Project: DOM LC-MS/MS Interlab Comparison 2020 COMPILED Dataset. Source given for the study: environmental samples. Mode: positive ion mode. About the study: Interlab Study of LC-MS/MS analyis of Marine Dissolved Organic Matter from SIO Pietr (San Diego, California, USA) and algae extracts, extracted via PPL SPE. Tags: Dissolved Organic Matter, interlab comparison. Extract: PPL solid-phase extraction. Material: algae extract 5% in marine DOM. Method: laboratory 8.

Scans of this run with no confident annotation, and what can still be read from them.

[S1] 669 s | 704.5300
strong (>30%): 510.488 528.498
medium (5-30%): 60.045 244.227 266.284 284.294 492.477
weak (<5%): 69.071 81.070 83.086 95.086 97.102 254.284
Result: [M+H]+ of C38H73NO10; a weak lead is Alpha-Galactouronosylceramide II, CCCCCCCCCCCCCCCC(O)C(COC1OC(C(=O)O)C(O)C(O)C1O)NC(=O)C(O)CCCCCCCCCCCC or something close to it. Class: Sphingolipids. (p = 0.70).
Ranked candidates for C38H73NO10 [M+H]+: 70% Alpha-Galactouronosylceramide II, CCCCCCCCCCCCCCCC(O)C(COC1OC(C(=O)O)C(O)C(O)C1O)NC(=O)C(O)CCCCCCCCCCCC; 30% something else
Assigned peaks: 60.045: C2H6NO+; 81.070: C6H9+; 95.086: C7H11+; 244.227: C14H30NO2+; 254.284: C17H36N+; 266.284: C18H36N+; 284.294: C18H38NO+; 492.477: C32H62NO2+; 510.488: C32H64NO3+; 528.498: C32H66NO4+

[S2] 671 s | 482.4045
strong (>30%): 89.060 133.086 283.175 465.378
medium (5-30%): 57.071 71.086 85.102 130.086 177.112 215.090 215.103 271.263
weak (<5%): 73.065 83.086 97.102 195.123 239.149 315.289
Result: Ion C25H56NO7+, likely [M+NH4]+ of C25H52O7; structure open. Class: Organooxygen compounds. (p = 0.86).
Ranked candidates for C25H52O7 [M+NH4]+: 28% CCCCCCCCCCCCCOCCOCCOCCOCCOCCOCCO; 6% CCCCCCCCCCCC(C)OCCOCCOCCOCCOCCOCCO (in silico); 66% something else
Assigned peaks: 57.071: C4H9+; 71.086: C5H11+; 85.102: C6H13+; 283.175: C12H27O7+; 465.378: C25H53O7+ loss of NH3

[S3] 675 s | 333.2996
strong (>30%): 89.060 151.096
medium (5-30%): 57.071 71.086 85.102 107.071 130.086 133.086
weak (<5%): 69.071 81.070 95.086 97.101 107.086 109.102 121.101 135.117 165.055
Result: [M+H]+ of C19H40O4; a weak lead is 2-[2-(2-tridecoxyethoxy)ethoxy]ethanol, CCCCCCCCCCCCCOCCOCCOCCO or something close to it. Class: Organooxygen compounds. (p = 0.62).
Ranked candidates for C19H40O4 [M+H]+: 62% 2-[2-(2-tridecoxyethoxy)ethoxy]ethanol, CCCCCCCCCCCCCOCCOCCOCCO; 4% 2-[2-[2-(11-methyldodecoxy)ethoxy]ethoxy]ethanol, CC(C)CCCCCCCCCCOCCOCCOCCO; 34% something else
Assigned peaks: 57.071: C4H9+; 71.086: C5H11+; 85.102: C6H13+; 107.071: C4H11O3+; 151.096: C6H15O4+

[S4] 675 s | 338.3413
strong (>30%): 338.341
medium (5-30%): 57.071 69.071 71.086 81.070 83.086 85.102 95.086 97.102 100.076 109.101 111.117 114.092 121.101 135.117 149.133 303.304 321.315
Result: Ion C22H44NO+, likely [M+H]+ of C22H43NO; structure open. Class: Fatty Acyls. (p = 0.95).
Assigned peaks: 57.071: C4H9+; 69.071: C5H9+; 71.086: C5H11+; 81.070: C6H9+; 83.086: C6H11+; 85.102: C6H13+; 95.086: C7H11+; 97.102: C7H13+; 100.076: C5H10NO+; 109.101: C8H13+; 111.117: C8H15+; 114.092: C6H12NO+; 121.101: C9H13+; 135.117: C10H15+; 149.133: C11H17+; 303.304: C22H39+ loss of H2O + NH3; 321.315: C22H41O+ loss of NH3; 338.341: C22H44NO+ precursor

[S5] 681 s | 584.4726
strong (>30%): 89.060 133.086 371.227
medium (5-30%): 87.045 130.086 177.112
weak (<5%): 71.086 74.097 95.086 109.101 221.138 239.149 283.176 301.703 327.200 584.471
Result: [M+NH4]+ of C30H62O9; a weak lead is CCCCCCCCCCCCCCOCCOCCOCCOCCOCCOCCOCCOCCO or something close to it. Class: Organooxygen compounds. (p = 0.58).
Ranked candidates for C30H62O9 [M+NH4]+: 58% CCCCCCCCCCCCCCOCCOCCOCCOCCOCCOCCOCCOCCO; 42% something else
Assigned peaks: 87.045: C4H7O2+; 89.060: C4H9O2+; 133.086: C6H13O3+; 177.112: C8H17O4+; 221.138: C10H21O5+; 283.176: C12H27O7+; 371.227: C16H35O9+; 584.471: C30H66NO9+ precursor

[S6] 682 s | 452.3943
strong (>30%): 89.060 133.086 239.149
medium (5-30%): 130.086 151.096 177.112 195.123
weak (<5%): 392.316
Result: Likely CCCCCCCCCCCCCCOCCOCCOCCOCCOCCO or a close isomer (C24H50O6, [M+NH4]+). Class: Organooxygen compounds. (p = 0.75).
Ranked candidates for C24H50O6 [M+NH4]+: 75% CCCCCCCCCCCCCCOCCOCCOCCOCCOCCO; 25% something else
Assigned peaks: 151.096: C6H15O4+; 195.123: C8H19O5+; 239.149: C10H23O6+

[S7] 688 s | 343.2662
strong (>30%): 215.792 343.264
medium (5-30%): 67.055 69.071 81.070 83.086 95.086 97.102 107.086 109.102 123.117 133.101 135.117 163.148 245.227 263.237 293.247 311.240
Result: Neutral losses: CH4O to 311.240. Small ions: 135.117 C10H15+, 133.101 C10H13+, 123.117 C9H15+, 109.102 C8H13+, 107.086 C8H11+, 97.102 C7H13+, 95.086 C7H11+, 83.086 C6H11+, 81.070 C6H9+, 69.071 C5H9+, 67.055 C5H7+.

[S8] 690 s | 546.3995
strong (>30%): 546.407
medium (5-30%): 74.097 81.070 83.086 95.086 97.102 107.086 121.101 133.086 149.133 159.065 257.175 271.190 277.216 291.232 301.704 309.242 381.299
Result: Formula candidates: C29H56NO8+ (87% of fragment height). Assuming C29H56NO8+: peaks explained: 381.299 C23H41O4+, 291.232 C19H31O2+, 277.216 C18H29O2+, 271.190 C15H27O4+, 257.175 C14H25O4+, 159.065 C7H11O4+, 149.133 C11H17+, 121.101 C9H13+, 107.086 C8H11+, 97.102 C7H13+, 95.086 C7H11+, 83.086 C6H11+, 81.070 C6H9+.

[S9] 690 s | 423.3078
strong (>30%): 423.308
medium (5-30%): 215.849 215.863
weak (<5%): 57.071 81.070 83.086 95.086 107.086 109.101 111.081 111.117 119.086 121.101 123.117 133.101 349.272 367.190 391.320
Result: Small ions: 133.101 C10H13+, 123.117 C9H15+, 121.101 C9H13+, 119.086 C9H11+, 111.117 C8H15+, 111.081 C7H11O+, 109.101 C8H13+, 107.086 C8H11+, 95.086 C7H11+, 83.086 C6H11+, 81.070 C6H9+.

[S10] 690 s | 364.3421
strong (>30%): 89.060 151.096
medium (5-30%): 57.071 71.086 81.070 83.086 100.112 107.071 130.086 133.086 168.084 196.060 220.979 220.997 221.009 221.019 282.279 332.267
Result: Ion formula probably C20H46NO4+. (p = 0.72).
Ranked candidates for C20H42O4 [M+NH4]+: 25% 2-[2-(2-tetradecoxyethoxy)ethoxy]ethanol, CCCCCCCCCCCCCCOCCOCCOCCO; 6% 2-[2-(2-tetradecan-2-yloxyethoxy)ethoxy]ethanol, CCCCCCCCCCCCC(C)OCCOCCOCCO; 69% something else
Assigned peaks: 57.071: C4H9+; 71.086: C5H11+; 81.070: C6H9+; 83.086: C6H11+; 107.071: C4H11O3+; 151.096: C6H15O4+; 282.279: C18H36NO+ loss of C2H10O3

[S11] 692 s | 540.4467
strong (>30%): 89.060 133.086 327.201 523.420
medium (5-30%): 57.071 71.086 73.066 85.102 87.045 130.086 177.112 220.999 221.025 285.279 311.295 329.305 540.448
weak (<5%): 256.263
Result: [M+NH4]+ of C28H58O8; a weak lead is CCCCCCCCCCCCCCOCCOCCOCCOCCOCCOCCOCCO or something close to it. Class: Organooxygen compounds. (p = 0.57).
Ranked candidates for C28H58O8 [M+NH4]+: 57% CCCCCCCCCCCCCCOCCOCCOCCOCCOCCOCCOCCO; 43% something else
Assigned peaks: 57.071: C4H9+; 71.086: C5H11+; 73.066: C4H9O+; 85.102: C6H13+; 87.045: C4H7O2+; 256.263: C16H34NO+; 285.279: C18H37O2+; 327.201: C14H31O8+; 523.420: C28H59O8+ loss of NH3; 540.448: C28H62NO8+ precursor

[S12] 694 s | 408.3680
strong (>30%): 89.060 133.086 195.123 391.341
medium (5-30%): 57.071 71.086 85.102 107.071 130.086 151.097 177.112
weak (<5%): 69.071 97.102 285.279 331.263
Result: [M+NH4]+ of C22H46O5; a weak lead is 2-[2-[2-(2-tetradecoxyethoxy)ethoxy]ethoxy]ethanol, CCCCCCCCCCCCCCOCCOCCOCCOCCO or something close to it. Class: Organooxygen compounds. (p = 0.68).
Ranked candidates for C22H46O5 [M+NH4]+: 68% 2-[2-[2-(2-tetradecoxyethoxy)ethoxy]ethoxy]ethanol, CCCCCCCCCCCCCCOCCOCCOCCOCCO; 32% something else
Assigned peaks: 57.071: C4H9+; 71.086: C5H11+; 85.102: C6H13+; 107.071: C4H11O3+; 151.097: C6H15O4+; 195.123: C8H19O5+; 391.341: C22H47O5+ loss of NH3

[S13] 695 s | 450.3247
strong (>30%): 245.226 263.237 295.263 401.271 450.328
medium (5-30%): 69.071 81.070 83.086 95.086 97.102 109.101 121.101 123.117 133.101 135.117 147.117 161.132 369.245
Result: Ion formula probably C23H48NO5S+. (p = 0.73).
Assigned peaks: 69.071: C5H9+; 81.070: C6H9+; 83.086: C6H11+; 95.086: C7H11+; 97.102: C7H13+; 109.101: C8H13+; 121.101: C9H13+; 123.117: C9H15+; 133.101: C10H13+; 135.117: C10H15+; 147.117: C11H15+; 161.132: C12H17+; 245.226: C18H29+; 295.263: C19H35O2+; 369.245: C21H37O3S+ loss of C2H11NO2; 450.328: C23H48NO5S+ precursor

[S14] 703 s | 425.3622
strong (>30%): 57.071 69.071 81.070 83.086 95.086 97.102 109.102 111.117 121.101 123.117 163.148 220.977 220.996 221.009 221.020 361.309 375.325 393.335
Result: [M+H]+ of C26H48O4; a weak lead is dimethyl tetracos-12-enedioate, COC(=O)CCCCCCCCCCC=CCCCCCCCCCCC(=O)OC or something close to it. (p = 0.51).
Ranked candidates for C26H48O4 [M+H]+: 41% dimethyl tetracos-12-enedioate, COC(=O)CCCCCCCCCCC=CCCCCCCCCCCC(=O)OC; 3% 3-tert-butyl-4-(7-methoxy-7-oxoheptyl)tetradec-5-enoic acid, CCCCCCCCC=CC(CCCCCCC(=O)OC)C(CC(=O)O)C(C)(C)C; 3% 3-tert-butyl-4-(8-methoxy-8-oxooctyl)tridec-5-enoic acid, CCCCCCCC=CC(CCCCCCCC(=O)OC)C(CC(=O)O)C(C)(C)C; 53% something else
Assigned peaks: 57.071: C4H9+; 69.071: C5H9+; 81.070: C6H9+; 83.086: C6H11+; 95.086: C7H11+; 97.102: C7H13+; 109.102: C8H13+; 111.117: C8H15+; 121.101: C9H13+; 123.117: C9H15+; 163.148: C12H19+; 375.325: C25H43O2+ loss of CH6O2

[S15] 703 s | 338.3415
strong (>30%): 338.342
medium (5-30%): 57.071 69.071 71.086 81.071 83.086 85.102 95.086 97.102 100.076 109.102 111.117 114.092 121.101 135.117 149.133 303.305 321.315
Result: Ion C22H44NO+, likely [M+H]+ of C22H43NO; structure open. Class: Fatty Acyls. (p = 0.96).
Assigned peaks: 57.071: C4H9+; 69.071: C5H9+; 71.086: C5H11+; 81.071: C6H9+; 83.086: C6H11+; 85.102: C6H13+; 95.086: C7H11+; 97.102: C7H13+; 100.076: C5H10NO+; 109.102: C8H13+; 111.117: C8H15+; 114.092: C6H12NO+; 121.101: C9H13+; 135.117: C10H15+; 149.133: C11H17+; 303.305: C22H39+ loss of H2O + NH3; 321.315: C22H41O+ loss of NH3; 338.342: C22H44NO+ precursor

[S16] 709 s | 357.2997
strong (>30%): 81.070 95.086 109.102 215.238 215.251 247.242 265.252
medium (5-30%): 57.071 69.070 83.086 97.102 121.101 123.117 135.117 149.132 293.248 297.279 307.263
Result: Ion C21H41O4+, likely [M+H]+ of C21H40O4; structure open. (p = 0.91).
Assigned peaks: 57.071: C4H9+; 69.070: C5H9+; 81.070: C6H9+; 83.086: C6H11+; 95.086: C7H11+; 97.102: C7H13+; 109.102: C8H13+; 121.101: C9H13+; 123.117: C9H15+; 135.117: C10H15+; 149.132: C11H17+; 215.238: C14H31O+; 247.242: C18H31+; 265.252: C18H33O+ loss of C3H8O3; 293.248: C19H33O2+ loss of C2H8O2; 297.279: C19H37O2+ loss of C2H4O2; 307.263: C20H35O2+ loss of CH6O2

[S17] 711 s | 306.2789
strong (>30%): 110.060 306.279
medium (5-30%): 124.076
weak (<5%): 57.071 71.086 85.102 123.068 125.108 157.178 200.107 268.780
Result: [M+H]+ of C20H35NO; a weak lead is 4-(tetradecylamino)phenol, CCCCCCCCCCCCCCNc1ccc(O)cc1 or something close to it. Class: Organonitrogen compounds. (p = 0.62).
Ranked candidates for C20H35NO [M+H]+: 62% 4-(tetradecylamino)phenol, CCCCCCCCCCCCCCNc1ccc(O)cc1; 9% CCCCCCCCCCCCCNc1ccc(OC)cc1; 8% 4-(12-methyltridecylamino)phenol, CC(C)CCCCCCCCCCCNc1ccc(O)cc1; 21% something else
Assigned peaks: 57.071: C4H9+; 71.086: C5H11+; 85.102: C6H13+; 110.060: C6H8NO+; 124.076: C7H10NO+; 306.279: C20H36NO+ precursor

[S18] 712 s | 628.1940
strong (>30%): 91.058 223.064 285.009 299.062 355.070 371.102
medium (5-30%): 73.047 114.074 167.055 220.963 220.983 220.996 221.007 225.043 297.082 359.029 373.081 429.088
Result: Reads as siloxane background ion. (p = 0.95)

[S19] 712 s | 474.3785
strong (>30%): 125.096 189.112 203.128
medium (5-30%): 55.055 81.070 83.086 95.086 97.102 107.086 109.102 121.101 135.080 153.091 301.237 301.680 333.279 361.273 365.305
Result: Ion C26H52NO6+, likely [M+NH4]+ of C26H48O6; structure open. (p = 0.76).
Assigned peaks: 55.055: C4H7+; 81.070: C6H9+; 83.086: C6H11+; 95.086: C7H11+; 97.102: C7H13+; 107.086: C8H11+; 109.102: C8H13+; 121.101: C9H13+; 125.096: C8H13O+; 135.080: C9H11O+; 153.091: C9H13O2+; 189.112: C9H17O4+; 203.128: C10H19O4+; 301.237: C17H33O4+; 365.305: C23H41O3+

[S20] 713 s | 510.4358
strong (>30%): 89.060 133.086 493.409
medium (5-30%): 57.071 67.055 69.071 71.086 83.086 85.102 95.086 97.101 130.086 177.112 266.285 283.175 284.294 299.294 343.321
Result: [M+NH4]+ of C27H56O7; a weak lead is CCCCCCCCCCCCCCCOCCOCCOCCOCCOCCOCCO or something close to it. Class: Organooxygen compounds. (p = 0.54).
Ranked candidates for C27H56O7 [M+NH4]+: 54% CCCCCCCCCCCCCCCOCCOCCOCCOCCOCCOCCO; 46% something else
Assigned peaks: 57.071: C4H9+; 67.055: C5H7+; 69.071: C5H9+; 71.086: C5H11+; 83.086: C6H11+; 85.102: C6H13+; 95.086: C7H11+; 97.101: C7H13+; 266.285: C18H36N+; 283.175: C12H27O7+; 493.409: C27H57O7+ loss of NH3

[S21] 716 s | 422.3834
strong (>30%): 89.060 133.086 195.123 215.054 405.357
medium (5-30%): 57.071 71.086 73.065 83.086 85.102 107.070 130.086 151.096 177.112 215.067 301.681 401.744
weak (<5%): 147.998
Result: The ion is C23H52NO5+. Class: Organooxygen compounds. (p = 0.99).
Assigned peaks: 57.071: C4H9+; 71.086: C5H11+; 73.065: C4H9O+; 83.086: C6H11+; 85.102: C6H13+; 107.070: C4H11O3+; 151.096: C6H15O4+; 195.123: C8H19O5+; 405.357: C23H49O5+ loss of NH3

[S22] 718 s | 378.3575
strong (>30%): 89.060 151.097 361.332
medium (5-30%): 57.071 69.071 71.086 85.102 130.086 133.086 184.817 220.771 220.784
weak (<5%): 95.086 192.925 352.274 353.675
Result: [M+NH4]+ of C21H44O4; a weak lead is 2-[2-(2-pentadecoxyethoxy)ethoxy]ethanol, CCCCCCCCCCCCCCCOCCOCCOCCO or something close to it. Class: Organooxygen compounds. (p = 0.62).
Ranked candidates for C21H44O4 [M+NH4]+: 62% 2-[2-(2-pentadecoxyethoxy)ethoxy]ethanol, CCCCCCCCCCCCCCCOCCOCCOCCO; 38% something else
Assigned peaks: 57.071: C4H9+; 69.071: C5H9+; 71.086: C5H11+; 85.102: C6H13+; 95.086: C7H11+; 151.097: C6H15O4+; 361.332: C21H45O4+ loss of NH3

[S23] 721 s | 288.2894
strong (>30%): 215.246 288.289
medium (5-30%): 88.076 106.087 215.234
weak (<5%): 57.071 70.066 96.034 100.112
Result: The ion is C17H38NO2+.

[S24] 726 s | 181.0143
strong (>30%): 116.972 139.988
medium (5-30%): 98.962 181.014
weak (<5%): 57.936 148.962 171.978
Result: Reads as inorganic or metal-containing ion. (p = 0.80)

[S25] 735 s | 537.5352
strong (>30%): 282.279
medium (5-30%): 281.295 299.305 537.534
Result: Likely N-[2-(hexadecanoylamino)ethyl]hexadecanamide, CCCCCCCCCCCCCCCC(=O)NCCNC(=O)CCCCCCCCCCCCCCC or a close isomer (C34H68N2O2, [M+H]+). Class: Fatty Acyls. (p = 0.72).
Ranked candidates for C34H68N2O2 [M+H]+: 72% N-[2-(hexadecanoylamino)ethyl]hexadecanamide, CCCCCCCCCCCCCCCC(=O)NCCNC(=O)CCCCCCCCCCCCCCC; 4% 2-hexyl-N-[2-(2-hexyldecanoylamino)ethyl]decanamide, CCCCCCCCC(CCCCCC)C(=O)NCCNC(=O)C(CCCCCC)CCCCCCCC; 24% something else
Assigned peaks: 281.295: C18H37N2+; 282.279: C18H36NO+; 299.305: C18H39N2O+; 537.534: C34H69N2O2+ precursor
